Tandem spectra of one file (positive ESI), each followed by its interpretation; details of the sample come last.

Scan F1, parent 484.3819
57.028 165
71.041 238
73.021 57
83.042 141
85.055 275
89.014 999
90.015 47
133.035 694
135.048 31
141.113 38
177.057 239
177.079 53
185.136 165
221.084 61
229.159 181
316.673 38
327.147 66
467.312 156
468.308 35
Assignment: Ion formula C24H54NO8+; adduct and structure open. A better scan would help confirm this. Some main peaks are unassigned, so the spectrum may be mixed. Retention time: 2.4 min.

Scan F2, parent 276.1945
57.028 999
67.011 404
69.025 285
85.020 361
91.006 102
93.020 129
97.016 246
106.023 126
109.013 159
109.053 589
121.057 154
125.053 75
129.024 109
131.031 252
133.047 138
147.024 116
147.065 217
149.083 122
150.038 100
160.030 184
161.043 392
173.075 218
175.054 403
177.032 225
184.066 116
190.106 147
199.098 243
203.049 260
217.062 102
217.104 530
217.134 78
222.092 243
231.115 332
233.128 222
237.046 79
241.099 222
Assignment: Ion formula C17H26NO2+; adduct and structure open. A better scan would help confirm this. Some main peaks are unassigned, so the spectrum may be mixed. Retention time: 2.3 min.

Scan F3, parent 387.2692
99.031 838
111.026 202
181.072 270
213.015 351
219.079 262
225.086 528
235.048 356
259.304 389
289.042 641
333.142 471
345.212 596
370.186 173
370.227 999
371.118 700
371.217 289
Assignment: Tentative composition C19H40NaO6+. Another ion of the same compound would help confirm this. Retention time: 2.3 min.

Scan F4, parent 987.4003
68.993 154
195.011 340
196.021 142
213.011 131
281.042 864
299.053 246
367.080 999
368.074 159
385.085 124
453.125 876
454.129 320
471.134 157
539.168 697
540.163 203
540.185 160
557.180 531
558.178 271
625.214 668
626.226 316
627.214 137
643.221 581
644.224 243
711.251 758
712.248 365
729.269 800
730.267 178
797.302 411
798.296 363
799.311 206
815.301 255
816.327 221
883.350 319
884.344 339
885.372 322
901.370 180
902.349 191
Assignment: C44H68NaO23+; most likely C44H68O23 as [M+Na]+. No structure assigned. Likely class: Carboxylic acids and derivatives. A better scan would help confirm this. Retention time: 2.3 min.
Possible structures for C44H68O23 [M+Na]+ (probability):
  CC(O)CC(=O)OC(C)CC(=O)OC(C)CC(=O)OC(C)CC(=O)OC(C)CC(=O)OC(C)CC(=O)OC(C)CC(=O)OC(C)CC(=O)OC(C)CC(=O)OC(C)CC(=O)OC(C)CC(=O)O (in silico), p=0.18
  something else, p=0.82

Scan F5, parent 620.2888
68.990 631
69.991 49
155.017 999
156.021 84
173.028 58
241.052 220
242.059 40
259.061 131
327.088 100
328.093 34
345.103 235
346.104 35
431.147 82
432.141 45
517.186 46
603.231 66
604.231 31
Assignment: Tentative composition C28H46NO14+. A better scan would help confirm this. Retention time: 2.3 min.

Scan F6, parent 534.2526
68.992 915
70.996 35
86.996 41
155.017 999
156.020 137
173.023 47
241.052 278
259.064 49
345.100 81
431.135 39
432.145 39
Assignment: Ion formula C24H40NO12+; adduct and structure open. A better scan would help confirm this. Retention time: 2.2 min.

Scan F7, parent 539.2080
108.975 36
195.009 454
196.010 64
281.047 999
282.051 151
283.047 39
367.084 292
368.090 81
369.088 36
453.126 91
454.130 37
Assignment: [M+Na]+ of C24H36O12, probably CC1CC(=O)OC(C)CC(=O)OC(C)CC(=O)OC(C)CC(=O)OC(C)CC(=O)OC(C)CC(=O)O1. A better scan would help confirm this. Retention time: 2.2 min.
Possible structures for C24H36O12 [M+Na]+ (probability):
  CC1CC(=O)OC(C)CC(=O)OC(C)CC(=O)OC(C)CC(=O)OC(C)CC(=O)OC(C)CC(=O)O1, p=0.71
  CCC1OC(=O)C(CC)OC(=O)C(CC)OC(=O)C(CC)OC(=O)C(CC)OC(=O)C(CC)OC1=O, p=0.03
  something else, p=0.26

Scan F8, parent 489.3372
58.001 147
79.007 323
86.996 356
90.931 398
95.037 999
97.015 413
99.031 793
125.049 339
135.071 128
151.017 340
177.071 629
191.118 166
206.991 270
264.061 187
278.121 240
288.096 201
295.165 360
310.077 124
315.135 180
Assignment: Tentative composition C24H50NaO8+. Another ion of the same compound would help confirm this. Retention time: 2.4 min.

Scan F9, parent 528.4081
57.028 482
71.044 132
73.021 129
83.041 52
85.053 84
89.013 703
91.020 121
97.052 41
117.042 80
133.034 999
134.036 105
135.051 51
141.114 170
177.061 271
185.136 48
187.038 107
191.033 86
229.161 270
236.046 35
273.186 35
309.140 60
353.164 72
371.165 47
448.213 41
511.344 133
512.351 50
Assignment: Ion formula C26H58NO9+; adduct and structure open. A better scan would help confirm this. Some main peaks are unassigned, so the spectrum may be mixed. Retention time: 2.4 min.

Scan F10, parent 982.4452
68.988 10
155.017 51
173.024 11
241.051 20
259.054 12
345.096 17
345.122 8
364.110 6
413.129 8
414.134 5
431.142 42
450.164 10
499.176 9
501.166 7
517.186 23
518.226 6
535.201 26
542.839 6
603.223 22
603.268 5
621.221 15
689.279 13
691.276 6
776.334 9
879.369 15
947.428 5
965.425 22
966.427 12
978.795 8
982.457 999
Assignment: Tentative composition C44H72NO23+. A better scan would help confirm this. Retention time: 2.3 min.

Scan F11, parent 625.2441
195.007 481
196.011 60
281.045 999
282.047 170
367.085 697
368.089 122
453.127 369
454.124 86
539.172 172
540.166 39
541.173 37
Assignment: [M+Na]+ of C28H42O14; best candidate, uncertain: CC1CC(=O)OC(C)CC(=O)OC(C)CC(=O)OC(C)CC(=O)OC(C)CC(=O)OC(C)CC(=O)OC(C)CC(=O)O1. Likely class: Carboxylic acids and derivatives. A better scan would help confirm this. Retention time: 2.3 min.
Possible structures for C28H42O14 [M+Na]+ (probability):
  CC1CC(=O)OC(C)CC(=O)OC(C)CC(=O)OC(C)CC(=O)OC(C)CC(=O)OC(C)CC(=O)OC(C)CC(=O)O1, p=0.53
  CCC1OC(=O)C(CC)OC(=O)C(CC)OC(=O)C(CC)OC(=O)C(CC)OC(=O)C(CC)OC(=O)C(CC)OC1=O, p=0.06
  something else, p=0.41

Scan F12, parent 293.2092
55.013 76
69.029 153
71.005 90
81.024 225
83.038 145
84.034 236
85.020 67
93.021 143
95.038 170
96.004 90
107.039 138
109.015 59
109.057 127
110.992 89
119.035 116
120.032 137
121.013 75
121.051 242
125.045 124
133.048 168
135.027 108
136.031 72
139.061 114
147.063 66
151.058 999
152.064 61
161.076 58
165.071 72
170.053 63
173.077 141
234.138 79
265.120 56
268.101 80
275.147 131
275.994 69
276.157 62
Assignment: Tentative composition C18H29O3+. A better scan would help confirm this. Some main peaks are unassigned, so the spectrum may be mixed. Retention time: 2.2 min.

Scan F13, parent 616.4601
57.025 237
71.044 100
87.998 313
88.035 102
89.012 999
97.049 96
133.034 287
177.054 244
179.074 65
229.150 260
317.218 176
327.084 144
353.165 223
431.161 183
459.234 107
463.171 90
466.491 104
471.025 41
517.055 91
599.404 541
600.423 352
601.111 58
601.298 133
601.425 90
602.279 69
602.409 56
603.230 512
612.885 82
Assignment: Tentative composition C30H66NO11+. A better scan would help confirm this. Retention time: 2.3 min.

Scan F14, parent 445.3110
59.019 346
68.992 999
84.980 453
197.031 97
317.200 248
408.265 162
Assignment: Ion formula C22H46NaO7+; adduct and structure open. Another ion of the same compound would help confirm this. Retention time: 2.4 min.

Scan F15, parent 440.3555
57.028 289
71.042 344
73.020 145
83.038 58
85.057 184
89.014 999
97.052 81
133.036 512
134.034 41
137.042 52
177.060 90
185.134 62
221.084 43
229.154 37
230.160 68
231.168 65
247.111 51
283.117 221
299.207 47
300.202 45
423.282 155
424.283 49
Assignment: Tentative composition C22H50NO7+. A better scan would help confirm this. Some main peaks are unassigned, so the spectrum may be mixed. Retention time: 2.4 min.

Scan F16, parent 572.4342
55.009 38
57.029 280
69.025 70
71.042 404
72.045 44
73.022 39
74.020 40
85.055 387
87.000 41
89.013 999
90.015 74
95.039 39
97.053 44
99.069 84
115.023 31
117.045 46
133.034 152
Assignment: Ion formula C28H62NO10+; adduct and structure open. A better scan would help confirm this. Some main peaks are unassigned, so the spectrum may be mixed. Retention time: 2.3 min.

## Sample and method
Source: Antarctic bacteria
Acquired on: Agilent QTOF
Data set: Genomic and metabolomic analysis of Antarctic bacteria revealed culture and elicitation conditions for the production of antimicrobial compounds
